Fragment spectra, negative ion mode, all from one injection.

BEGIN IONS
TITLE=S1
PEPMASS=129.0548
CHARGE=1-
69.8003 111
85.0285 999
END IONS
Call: Composition C6H9O3-; not identified further. This scan alone may not settle the call. Eluted at 163 s. Collision energy 40.
Fragment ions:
85.0285 C4H5O2-

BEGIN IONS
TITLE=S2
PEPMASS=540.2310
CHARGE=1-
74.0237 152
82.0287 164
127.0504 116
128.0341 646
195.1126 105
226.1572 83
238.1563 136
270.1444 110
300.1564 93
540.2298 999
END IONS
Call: By mass alone: 128.0341 C5H6NO3-, 74.0237 C2H4NO2-. Eluted at 164 s. Collision energy 40.

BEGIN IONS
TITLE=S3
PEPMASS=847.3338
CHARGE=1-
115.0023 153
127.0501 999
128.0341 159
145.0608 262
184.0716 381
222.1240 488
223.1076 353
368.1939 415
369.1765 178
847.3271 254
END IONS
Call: By mass alone: 128.0341 C5H6NO3-, 115.0023 C4H3O4-. Eluted at 164 s. Collision energy 40.

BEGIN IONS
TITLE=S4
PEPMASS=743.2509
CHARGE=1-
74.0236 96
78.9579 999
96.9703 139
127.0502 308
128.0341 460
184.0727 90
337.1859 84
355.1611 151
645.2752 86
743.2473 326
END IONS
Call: By mass alone: 128.0341 C5H6NO3-, 74.0236 C2H4NO2-. Eluted at 164 s. Collision energy 40.

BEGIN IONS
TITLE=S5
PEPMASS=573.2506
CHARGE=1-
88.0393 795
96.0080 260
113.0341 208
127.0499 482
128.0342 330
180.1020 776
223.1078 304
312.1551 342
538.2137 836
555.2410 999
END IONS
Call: By mass alone: 128.0342 C5H6NO3-, 113.0341 C4H5N2O2-, 96.0080 C4H2NO2-, 88.0393 C3H6NO2-. Tentative formulas, best first: C23H37N6O11- (score 0.19, explains 100%). Eluted at 164 s. Collision energy 40.

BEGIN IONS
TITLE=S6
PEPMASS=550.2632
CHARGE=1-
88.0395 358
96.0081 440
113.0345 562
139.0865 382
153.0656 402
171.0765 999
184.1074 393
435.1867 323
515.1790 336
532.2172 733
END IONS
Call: By mass alone: 96.0081 C4H2NO2-, 88.0395 C3H6NO2-. The spectrum may be mixed. Eluted at 164 s. Collision energy 40.

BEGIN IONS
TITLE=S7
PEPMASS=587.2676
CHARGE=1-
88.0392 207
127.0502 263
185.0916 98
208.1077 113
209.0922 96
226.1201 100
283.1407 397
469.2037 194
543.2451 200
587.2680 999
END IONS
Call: By mass alone: 88.0392 C3H6NO2-. Tentative formulas, best first: C23H43N2O15- (score 0.15, explains 100%). Eluted at 164 s. Collision energy 40.

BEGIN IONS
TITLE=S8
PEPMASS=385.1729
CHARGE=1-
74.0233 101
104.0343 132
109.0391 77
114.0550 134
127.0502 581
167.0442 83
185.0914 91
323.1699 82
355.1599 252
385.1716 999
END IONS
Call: Precursor loses CH2O to 355.1599. By mass alone: 114.0550 C5H8NO2-, 104.0343 C3H6NO3-, 74.0233 C2H4NO2-. Tentative formulas, best first: C16H25N4O7- (score 0.27, explains 100%). Eluted at 164 s. Collision energy 40.

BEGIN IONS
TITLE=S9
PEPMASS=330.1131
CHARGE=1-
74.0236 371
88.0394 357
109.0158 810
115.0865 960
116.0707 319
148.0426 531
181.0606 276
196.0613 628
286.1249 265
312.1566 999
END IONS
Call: By mass alone: 116.0707 C5H10NO2-, 115.0865 C5H11N2O-, 88.0394 C3H6NO2-, 74.0236 C2H4NO2-. The spectrum may be mixed. Eluted at 165 s. Collision energy 40.

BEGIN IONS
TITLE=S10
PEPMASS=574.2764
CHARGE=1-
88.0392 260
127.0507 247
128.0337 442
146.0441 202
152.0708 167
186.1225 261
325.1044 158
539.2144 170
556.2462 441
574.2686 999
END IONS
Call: By mass alone: 88.0392 C3H6NO2-. Eluted at 165 s. Collision energy 40.

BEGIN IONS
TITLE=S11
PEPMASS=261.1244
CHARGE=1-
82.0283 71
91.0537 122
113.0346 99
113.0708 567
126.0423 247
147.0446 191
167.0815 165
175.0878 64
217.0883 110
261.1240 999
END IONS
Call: Best ion formula, uncertain: C14H17N2O3-. This spectrum alone may not be enough to confirm it. Eluted at 165 s. Collision energy 40.
Fragment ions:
82.0283 C4H4NO-
91.0537 C7H7-
113.0346 C4H5N2O2-
113.0708 C5H9N2O-
147.0446 C9H7O2-
167.0815 C8H11N2O2-
261.1240 precursor

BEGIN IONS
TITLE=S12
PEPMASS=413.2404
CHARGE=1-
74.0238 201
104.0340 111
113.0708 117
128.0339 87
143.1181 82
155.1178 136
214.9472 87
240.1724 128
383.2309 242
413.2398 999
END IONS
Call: By mass alone: 128.0339 C5H6NO3-, 113.0708 C5H9N2O-, 104.0340 C3H6NO3-, 74.0238 C2H4NO2-. Eluted at 165 s. Collision energy 40.

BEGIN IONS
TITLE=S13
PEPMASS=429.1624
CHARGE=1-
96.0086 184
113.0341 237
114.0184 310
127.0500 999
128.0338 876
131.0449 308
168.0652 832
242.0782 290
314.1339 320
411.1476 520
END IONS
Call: Precursor loses H2O to 411.1476. By mass alone: 114.0184 C4H4NO3-, 113.0341 C4H5N2O2-, 96.0086 C4H2NO2-. Tentative formulas, best first: C17H25N4O9- (score 0.22, explains 97%). Eluted at 165 s. Collision energy 40.

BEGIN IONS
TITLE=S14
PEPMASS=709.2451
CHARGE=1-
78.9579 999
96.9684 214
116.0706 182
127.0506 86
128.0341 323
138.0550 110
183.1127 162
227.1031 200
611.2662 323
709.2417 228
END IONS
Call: Precursor loses H3PO4 to 611.2662. By mass alone: 128.0341 C5H6NO3-, 116.0706 C5H10NO2-. Eluted at 166 s. Collision energy 40.

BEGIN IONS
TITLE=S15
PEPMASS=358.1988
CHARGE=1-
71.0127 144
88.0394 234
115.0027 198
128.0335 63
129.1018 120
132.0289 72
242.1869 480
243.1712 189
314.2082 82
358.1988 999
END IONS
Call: Precursor loses CO2 to 314.2082. By mass alone: 115.0027 C4H3O4-, 88.0394 C3H6NO2-, 71.0127 C3H3O2-. Tentative formulas, best first: C16H28N3O6- (score 0.25, explains 96%). Eluted at 166 s. Collision energy 40.
